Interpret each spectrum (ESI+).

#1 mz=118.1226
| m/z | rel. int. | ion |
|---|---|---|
| 118.1226 | 100 | precursor |
| 113.9636 | 3 |  |
| 101.1155 | 2 |  |
| 100.1121 | 40 | C6H14N+ |
| 100.0244 | 2 |  |
| 88.0232 | 13 |  |
| 79.0181 | 21 |  |
| 74.0966 | 6 | C4H12N+ |
| 72.0811 | 26 | C4H10N+ |
| 70.0128 | 3 |  |
| 60.0448 | 3 | C2H6NO+ |
| 59.0734 | 23 |  |
| 58.0656 | 18 | C3H8N+ |
| 56.9653 | 11 |  |
Interpretation: [M+H]+ of C6H15NO; best candidate, uncertain: N,N-Diethylethanolamine, CCN(CC)CCO. Class: Organonitrogen compounds. Confidence 0.57. tR 17 s.
Chance of each structure for C6H15NO [M+H]+: N,N-Diethylethanolamine, CCN(CC)CCO: 57%; other: 43%

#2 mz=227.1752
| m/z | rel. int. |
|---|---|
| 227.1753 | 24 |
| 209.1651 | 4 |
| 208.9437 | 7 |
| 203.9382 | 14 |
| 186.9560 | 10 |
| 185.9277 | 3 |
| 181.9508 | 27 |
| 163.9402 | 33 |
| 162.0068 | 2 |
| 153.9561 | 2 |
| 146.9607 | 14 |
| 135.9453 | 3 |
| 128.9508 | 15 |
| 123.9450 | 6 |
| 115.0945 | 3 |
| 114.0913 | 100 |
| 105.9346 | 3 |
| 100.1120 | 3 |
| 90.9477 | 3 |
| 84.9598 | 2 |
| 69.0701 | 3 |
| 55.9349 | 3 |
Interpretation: Ion formula C12H23N2O2+; adduct and structure open. tR 52 s.

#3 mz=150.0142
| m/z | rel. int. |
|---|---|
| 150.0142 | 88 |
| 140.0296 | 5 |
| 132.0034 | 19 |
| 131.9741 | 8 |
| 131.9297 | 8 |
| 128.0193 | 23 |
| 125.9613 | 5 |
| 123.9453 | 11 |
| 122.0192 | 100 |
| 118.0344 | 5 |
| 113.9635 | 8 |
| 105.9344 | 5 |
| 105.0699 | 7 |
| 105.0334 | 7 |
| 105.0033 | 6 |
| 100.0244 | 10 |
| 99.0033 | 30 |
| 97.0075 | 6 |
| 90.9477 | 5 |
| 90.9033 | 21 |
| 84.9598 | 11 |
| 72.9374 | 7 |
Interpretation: Neutral losses: H2O to 132.0034, CO to 122.0192. tR 18 s.

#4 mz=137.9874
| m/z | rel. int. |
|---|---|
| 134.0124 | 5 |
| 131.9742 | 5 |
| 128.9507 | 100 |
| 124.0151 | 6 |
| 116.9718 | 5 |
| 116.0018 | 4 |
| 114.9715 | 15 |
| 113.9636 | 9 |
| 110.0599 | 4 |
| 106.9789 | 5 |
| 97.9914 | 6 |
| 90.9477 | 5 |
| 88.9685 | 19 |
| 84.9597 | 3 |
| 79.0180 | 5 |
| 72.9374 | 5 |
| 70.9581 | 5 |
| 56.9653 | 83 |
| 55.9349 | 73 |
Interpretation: Likely inorganic or metal-containing ion. Confidence 0.80. tR 17 s.

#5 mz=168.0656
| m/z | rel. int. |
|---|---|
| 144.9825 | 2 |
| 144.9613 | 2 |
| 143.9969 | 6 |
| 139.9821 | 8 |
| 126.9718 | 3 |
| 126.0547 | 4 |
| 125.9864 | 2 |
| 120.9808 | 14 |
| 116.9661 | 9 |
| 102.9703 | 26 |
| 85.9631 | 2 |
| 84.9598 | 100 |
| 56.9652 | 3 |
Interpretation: Probably not a sample metabolite as such: calcium adduct ion, CaC2H14N3O3+. Confidence 0.68. tR 44 s.

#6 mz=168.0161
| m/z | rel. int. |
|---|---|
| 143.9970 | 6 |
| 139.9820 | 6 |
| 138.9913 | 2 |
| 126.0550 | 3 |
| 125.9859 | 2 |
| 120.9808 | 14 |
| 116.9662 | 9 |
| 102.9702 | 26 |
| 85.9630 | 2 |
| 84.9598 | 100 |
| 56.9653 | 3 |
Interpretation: Likely inorganic or metal-containing ion. Confidence 0.80. tR 40 s.

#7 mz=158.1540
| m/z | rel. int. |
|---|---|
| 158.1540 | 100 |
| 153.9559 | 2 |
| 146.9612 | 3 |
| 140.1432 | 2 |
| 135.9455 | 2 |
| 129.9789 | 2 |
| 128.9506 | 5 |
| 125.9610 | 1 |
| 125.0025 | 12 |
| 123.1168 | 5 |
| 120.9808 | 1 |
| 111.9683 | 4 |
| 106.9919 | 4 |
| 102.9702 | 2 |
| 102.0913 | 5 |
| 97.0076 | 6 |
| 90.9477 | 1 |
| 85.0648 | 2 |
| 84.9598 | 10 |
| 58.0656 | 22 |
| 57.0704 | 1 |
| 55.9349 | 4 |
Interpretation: [M+H]+ of C9H19NO; best candidate, uncertain: 2,2,6,6-Tetramethyl-4-piperidinol, CC1(C)CC(O)CC(C)(C)N1. tR 16 s.

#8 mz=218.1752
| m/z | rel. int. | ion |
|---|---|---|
| 218.1756 | 26 | precursor |
| 194.9826 | 12 |  |
| 190.9633 | 2 |  |
| 176.9718 | 26 |  |
| 172.9528 | 12 |  |
| 146.9616 | 10 |  |
| 131.9737 | 3 |  |
| 128.9508 | 9 |  |
| 123.1168 | 7 | C9H15+ |
| 119.0899 | 2 |  |
| 118.0862 | 100 | C5H12NO2+ |
| 102.0913 | 6 | C5H12NO+ |
| 85.0650 | 3 |  |
| 78.0552 | 23 | C2H8NO2+ |
| 60.0449 | 3 |  |
Interpretation: C11H24NO3+; most likely C11H23NO3 as [M+H]+. No structure assigned. Confidence 0.88. tR 21 s.

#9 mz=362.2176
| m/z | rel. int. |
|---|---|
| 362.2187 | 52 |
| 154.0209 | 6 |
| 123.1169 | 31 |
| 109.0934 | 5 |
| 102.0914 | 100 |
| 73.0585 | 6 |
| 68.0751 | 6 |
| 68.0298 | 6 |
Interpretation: Formula candidates: C17H32NO7+ 0.38; C18H36NO2S2+ 0.09. tR 37 s.

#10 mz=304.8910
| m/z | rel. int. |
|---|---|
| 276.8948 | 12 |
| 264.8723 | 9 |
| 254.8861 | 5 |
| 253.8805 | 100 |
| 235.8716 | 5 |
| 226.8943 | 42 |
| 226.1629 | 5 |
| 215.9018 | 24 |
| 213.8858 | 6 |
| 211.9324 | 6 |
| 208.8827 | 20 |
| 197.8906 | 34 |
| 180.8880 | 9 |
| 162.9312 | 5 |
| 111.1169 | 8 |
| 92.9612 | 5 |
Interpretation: Likely inorganic or metal-containing ion. Confidence 0.80. tR 7 s.

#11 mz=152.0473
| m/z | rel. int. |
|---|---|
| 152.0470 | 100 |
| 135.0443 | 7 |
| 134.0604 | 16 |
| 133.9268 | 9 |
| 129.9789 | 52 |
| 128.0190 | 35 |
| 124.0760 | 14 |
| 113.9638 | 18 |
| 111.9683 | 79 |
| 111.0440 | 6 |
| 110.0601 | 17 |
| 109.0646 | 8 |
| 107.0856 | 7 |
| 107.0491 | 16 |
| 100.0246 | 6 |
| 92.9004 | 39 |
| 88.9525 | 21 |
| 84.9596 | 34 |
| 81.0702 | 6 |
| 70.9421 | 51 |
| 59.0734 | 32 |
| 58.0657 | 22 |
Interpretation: No annotation. tR 7 s.

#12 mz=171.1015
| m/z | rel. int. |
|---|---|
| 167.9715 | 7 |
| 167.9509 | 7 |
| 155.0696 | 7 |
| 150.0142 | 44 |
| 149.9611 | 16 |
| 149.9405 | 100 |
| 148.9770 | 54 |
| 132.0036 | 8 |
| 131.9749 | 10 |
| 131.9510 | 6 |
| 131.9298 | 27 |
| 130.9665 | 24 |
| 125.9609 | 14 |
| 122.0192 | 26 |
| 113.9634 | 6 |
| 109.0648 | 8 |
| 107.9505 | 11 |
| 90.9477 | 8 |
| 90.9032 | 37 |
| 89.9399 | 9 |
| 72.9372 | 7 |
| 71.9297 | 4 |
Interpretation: Ion formula probably C9H15O3+. The call may need more than this one scan. Some main peaks are unassigned, so the spectrum may be mixed. tR 11 s.

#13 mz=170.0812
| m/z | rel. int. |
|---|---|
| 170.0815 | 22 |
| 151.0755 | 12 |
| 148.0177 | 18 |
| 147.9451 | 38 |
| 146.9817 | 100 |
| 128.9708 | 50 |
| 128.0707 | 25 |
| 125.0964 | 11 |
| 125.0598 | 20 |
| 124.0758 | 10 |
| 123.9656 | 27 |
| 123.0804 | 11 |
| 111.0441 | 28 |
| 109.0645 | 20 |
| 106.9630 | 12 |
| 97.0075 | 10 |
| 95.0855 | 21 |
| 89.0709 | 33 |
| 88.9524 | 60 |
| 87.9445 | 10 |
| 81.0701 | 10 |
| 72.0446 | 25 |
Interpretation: Ion formula C8H12NO3+; adduct and structure open. Another ion of the same compound would help confirm this. Some main peaks are unassigned, so the spectrum may be mixed. tR 12 s.

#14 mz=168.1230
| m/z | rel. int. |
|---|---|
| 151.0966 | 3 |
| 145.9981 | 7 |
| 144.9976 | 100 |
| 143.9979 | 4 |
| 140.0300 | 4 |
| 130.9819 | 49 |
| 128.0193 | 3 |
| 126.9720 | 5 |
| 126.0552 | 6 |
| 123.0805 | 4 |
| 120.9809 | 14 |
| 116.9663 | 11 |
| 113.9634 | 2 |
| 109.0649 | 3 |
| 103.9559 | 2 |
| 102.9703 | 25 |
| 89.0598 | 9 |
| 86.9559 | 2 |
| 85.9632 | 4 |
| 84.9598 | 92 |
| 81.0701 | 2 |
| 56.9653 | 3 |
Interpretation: Ion formula C6H18NO4+; adduct and structure open. Some main peaks are unassigned, so the spectrum may be mixed. tR 24 s.

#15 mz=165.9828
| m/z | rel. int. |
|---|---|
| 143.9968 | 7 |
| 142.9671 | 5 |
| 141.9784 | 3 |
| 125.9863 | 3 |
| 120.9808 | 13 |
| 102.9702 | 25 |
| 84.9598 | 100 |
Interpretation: Likely inorganic or metal-containing ion. Confidence 0.80. tR 53 s.

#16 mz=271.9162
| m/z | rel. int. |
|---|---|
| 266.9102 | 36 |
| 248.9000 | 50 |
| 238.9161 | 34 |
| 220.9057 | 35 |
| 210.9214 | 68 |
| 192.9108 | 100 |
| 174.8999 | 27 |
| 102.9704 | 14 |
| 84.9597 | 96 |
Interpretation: Likely inorganic or metal-containing ion. Confidence 0.80. tR 6 s.

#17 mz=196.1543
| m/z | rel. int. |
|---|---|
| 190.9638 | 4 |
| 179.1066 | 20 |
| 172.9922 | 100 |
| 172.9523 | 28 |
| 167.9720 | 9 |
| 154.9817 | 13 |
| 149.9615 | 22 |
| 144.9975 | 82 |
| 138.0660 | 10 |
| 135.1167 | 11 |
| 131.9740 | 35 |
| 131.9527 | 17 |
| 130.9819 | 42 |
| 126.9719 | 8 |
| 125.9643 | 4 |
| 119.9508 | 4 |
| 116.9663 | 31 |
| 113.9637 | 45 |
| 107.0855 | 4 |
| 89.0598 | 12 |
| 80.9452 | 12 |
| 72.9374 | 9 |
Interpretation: Ion formula probably C8H22NO4+. The call may need more than this one scan. Some main peaks are unassigned, so the spectrum may be mixed. tR 22 s.

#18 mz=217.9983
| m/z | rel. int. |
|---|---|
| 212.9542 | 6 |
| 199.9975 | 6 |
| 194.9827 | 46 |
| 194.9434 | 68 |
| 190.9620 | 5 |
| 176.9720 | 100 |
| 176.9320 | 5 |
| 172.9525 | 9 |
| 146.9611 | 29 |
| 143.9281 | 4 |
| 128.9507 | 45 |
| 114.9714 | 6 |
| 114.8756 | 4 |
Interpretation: Likely inorganic or metal-containing ion. Confidence 0.80. tR 68 s.

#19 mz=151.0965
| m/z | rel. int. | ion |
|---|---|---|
| 151.0972 | 7 | precursor |
| 131.9738 | 2 |  |
| 129.0203 | 2 |  |
| 128.9863 | 10 |  |
| 128.0193 | 24 |  |
| 124.0757 | 5 |  |
| 123.0805 | 2 |  |
| 123.0227 | 2 |  |
| 122.0193 | 13 |  |
| 118.0348 | 2 |  |
| 113.9636 | 4 |  |
| 110.0603 | 6 |  |
| 105.0699 | 5 |  |
| 105.0035 | 9 |  |
| 100.0242 | 11 |  |
| 99.0033 | 6 |  |
| 95.0856 | 4 |  |
| 92.9004 | 6 |  |
| 89.0598 | 100 | C4H9O2+ from *CCOCCO |
| 84.9598 | 7 |  |
| 59.0734 | 5 |  |
| 58.0657 | 4 |  |
Interpretation: Likely Triethylene glycol, OCCOCCOCCO (C6H14O4, [M+H]+). Class: Organooxygen compounds. Confidence 0.71. tR 23 s.
Chance of each structure for C6H14O4 [M+H]+: Triethylene glycol, OCCOCCOCCO: 71%; other: 29%

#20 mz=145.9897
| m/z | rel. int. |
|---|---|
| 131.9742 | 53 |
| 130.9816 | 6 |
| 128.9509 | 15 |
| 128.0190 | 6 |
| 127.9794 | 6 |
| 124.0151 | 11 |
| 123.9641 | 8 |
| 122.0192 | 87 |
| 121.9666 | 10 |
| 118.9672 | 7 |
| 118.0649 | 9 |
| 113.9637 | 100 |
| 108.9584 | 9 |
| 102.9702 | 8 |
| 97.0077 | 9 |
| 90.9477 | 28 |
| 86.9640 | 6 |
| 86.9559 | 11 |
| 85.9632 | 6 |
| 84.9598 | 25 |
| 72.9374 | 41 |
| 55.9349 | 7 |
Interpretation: Likely inorganic or metal-containing ion. Confidence 0.80. tR 19 s.

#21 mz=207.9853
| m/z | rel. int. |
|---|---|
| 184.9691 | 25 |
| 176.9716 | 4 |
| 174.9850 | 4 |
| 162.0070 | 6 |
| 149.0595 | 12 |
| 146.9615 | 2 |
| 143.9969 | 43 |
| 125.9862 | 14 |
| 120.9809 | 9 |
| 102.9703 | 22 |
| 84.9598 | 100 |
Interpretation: Likely inorganic or metal-containing ion. Confidence 0.80. tR 18 s.

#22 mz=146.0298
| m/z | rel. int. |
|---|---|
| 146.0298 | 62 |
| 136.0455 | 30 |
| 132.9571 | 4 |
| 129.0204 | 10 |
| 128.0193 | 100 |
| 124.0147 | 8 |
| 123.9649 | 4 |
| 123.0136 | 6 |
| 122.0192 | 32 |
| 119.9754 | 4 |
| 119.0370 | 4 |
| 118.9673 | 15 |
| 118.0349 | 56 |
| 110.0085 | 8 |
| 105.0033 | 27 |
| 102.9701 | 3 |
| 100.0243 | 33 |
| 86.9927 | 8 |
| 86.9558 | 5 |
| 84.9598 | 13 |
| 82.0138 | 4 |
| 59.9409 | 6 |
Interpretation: Probably not a sample metabolite as such: magnesium adduct ion, MgC3H8NO4+. This scan alone may not settle the call. Confidence 0.94. tR 14 s.

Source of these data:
Instrument: Q Exactive
Method: C18 RP-UHPLC Q Exactive positive
Run type: blank
Project: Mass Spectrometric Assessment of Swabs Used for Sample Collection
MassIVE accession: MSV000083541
